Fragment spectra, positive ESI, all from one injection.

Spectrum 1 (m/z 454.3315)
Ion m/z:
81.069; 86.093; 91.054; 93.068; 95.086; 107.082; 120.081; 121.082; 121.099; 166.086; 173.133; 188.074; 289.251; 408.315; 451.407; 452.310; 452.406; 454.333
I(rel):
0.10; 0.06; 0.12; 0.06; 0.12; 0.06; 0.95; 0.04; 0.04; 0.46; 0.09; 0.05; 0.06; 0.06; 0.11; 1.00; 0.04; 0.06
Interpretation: Likely formula C29H43NO3 ([M+H]+, ion C29H44NO3+). Class: Carboxylic acids and derivatives. tR 6.9 min.
Peak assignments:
81.069 C6H9+
91.054 C7H7+
120.081 C8H10N+
166.086 C9H12NO2+
173.133 C13H17+
289.251 C20H33O+
454.333 C29H44NO3+ (precursor)

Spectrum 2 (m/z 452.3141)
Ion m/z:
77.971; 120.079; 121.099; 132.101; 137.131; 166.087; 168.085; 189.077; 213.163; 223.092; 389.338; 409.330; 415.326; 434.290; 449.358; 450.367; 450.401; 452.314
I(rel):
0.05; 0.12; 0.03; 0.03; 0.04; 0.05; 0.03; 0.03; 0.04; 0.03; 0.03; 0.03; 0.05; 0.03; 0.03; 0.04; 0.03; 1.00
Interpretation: Ion formula probably C27H43NNaO3+. Another ion of the same compound would help confirm this. tR 7.0 min.

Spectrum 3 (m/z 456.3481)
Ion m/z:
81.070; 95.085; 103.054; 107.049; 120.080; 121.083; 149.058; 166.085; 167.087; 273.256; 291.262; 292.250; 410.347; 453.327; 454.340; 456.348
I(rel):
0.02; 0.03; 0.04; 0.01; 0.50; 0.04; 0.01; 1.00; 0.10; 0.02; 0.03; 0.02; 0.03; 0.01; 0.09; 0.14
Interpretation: Tentatively the lipid FA 20:2 amide of phenylalanine (C29H45NO3, [M+H]+). tR 7.2 min.
Peak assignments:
103.054 C8H7+
120.080 C8H10N+
166.085 C9H12NO2+

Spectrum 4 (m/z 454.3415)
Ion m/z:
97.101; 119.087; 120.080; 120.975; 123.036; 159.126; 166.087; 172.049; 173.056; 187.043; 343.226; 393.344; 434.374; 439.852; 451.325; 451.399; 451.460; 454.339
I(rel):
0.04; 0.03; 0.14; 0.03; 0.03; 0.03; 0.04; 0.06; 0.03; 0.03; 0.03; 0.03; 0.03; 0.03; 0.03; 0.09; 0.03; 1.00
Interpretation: Low-mass fragments fit 120.080 C8H10N+, 97.101 C7H13+. Commonly read as 120.080 (phenylalanine immonium), though other structures fit. No confident formula. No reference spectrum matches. tR 7.3 min.

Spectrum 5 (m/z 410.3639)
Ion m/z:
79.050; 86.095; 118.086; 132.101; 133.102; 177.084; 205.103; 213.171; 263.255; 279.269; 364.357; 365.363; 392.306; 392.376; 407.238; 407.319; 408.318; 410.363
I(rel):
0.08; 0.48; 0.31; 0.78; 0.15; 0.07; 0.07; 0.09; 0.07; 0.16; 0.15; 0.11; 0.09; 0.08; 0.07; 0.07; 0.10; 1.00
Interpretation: Likely formula C25H47NO3 ([M+H]+, ion C25H48NO3+). tR 7.4 min.
Peak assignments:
118.086 C5H12NO2+
132.101 C6H14NO2+
364.357 C24H46NO+ (CH2O2 lost)
410.363 C25H48NO3+ (precursor)

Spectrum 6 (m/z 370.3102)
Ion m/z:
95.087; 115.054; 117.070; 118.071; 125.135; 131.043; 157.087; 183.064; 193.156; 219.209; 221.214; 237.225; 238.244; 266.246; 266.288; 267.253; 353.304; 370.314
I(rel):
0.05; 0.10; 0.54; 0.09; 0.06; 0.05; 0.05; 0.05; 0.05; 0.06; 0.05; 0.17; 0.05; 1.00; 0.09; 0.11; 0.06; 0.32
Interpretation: Ion formula probably C25H40NO+. tR 7.8 min.
Peak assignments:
115.054 C9H7+
117.070 C9H9+
219.209 C16H27+
266.246 C17H32NO+

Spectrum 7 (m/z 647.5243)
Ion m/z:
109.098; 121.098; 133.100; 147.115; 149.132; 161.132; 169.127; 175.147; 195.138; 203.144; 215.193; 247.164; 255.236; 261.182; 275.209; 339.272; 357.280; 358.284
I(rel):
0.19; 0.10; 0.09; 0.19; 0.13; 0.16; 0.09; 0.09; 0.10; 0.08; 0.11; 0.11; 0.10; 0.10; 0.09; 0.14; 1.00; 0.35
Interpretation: Low-mass fragments fit 161.132 C12H17+, 149.132 C11H17+, 133.100 C10H13+. No confident formula. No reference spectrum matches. tR 8.0 min.

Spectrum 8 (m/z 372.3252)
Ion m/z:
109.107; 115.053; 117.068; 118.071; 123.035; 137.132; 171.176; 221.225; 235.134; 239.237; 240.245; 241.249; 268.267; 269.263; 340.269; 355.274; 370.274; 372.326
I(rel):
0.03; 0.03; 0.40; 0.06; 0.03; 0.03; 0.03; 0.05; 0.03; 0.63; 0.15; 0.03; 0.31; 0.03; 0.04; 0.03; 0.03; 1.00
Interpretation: Ion formula probably C25H42NO+. tR 8.2 min.

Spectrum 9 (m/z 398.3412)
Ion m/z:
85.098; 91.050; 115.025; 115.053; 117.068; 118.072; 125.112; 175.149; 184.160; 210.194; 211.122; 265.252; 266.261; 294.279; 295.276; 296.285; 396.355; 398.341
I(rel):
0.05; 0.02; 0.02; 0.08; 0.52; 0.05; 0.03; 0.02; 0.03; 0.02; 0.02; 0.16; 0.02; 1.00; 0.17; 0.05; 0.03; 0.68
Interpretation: Ranked ion formulas (unconfirmed): C27H44NO+ (45% of fragment height). If right, neutral C27H43NO, [M+H]+. Assuming C27H44NO+: peaks explained: 294.279 C19H36NO+, 265.252 C18H33O+, 117.068 C9H9+, 115.053 C9H7+. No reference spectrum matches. tR 8.2 min.

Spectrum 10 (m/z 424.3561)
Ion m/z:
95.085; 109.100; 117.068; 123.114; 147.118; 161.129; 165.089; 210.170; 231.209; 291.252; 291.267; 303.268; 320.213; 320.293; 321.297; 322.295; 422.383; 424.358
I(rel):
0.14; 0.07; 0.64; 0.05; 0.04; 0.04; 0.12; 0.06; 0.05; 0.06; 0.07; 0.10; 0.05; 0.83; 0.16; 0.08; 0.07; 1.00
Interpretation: Low-mass fragments fit 109.100 C8H13+, 95.085 C7H11+. No confident formula. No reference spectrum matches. tR 8.4 min.

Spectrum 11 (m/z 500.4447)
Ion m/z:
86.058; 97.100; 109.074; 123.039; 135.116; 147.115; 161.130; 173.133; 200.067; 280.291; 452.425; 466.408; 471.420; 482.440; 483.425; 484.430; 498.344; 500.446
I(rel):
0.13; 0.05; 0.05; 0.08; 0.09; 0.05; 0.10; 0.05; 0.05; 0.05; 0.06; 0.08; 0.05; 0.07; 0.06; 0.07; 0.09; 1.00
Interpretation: Low-mass fragments fit 135.116 C10H15+, 97.100 C7H13+. No confident formula. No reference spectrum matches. tR 9.3 min.

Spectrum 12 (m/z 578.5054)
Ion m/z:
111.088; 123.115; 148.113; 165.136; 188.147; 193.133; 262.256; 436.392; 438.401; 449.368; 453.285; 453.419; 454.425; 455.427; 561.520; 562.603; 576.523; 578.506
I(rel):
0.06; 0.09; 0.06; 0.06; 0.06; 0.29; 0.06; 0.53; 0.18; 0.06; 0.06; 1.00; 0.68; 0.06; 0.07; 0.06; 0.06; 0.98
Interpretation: No confident formula. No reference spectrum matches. tR 9.4 min.

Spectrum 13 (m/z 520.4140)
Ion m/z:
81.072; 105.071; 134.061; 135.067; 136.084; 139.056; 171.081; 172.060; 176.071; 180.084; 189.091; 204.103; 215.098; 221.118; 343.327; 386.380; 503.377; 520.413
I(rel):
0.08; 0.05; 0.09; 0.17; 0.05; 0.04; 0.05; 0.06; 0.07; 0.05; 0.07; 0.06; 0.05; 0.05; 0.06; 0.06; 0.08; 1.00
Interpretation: No confident formula. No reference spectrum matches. tR 9.5 min.

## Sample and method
Source: Homo sapiens
Mass spectrometer: maXis
Clinical group: healthy
Material: feces
Method: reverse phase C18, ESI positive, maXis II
Extract: methanol-water (1:1)
Study: twin study
Repository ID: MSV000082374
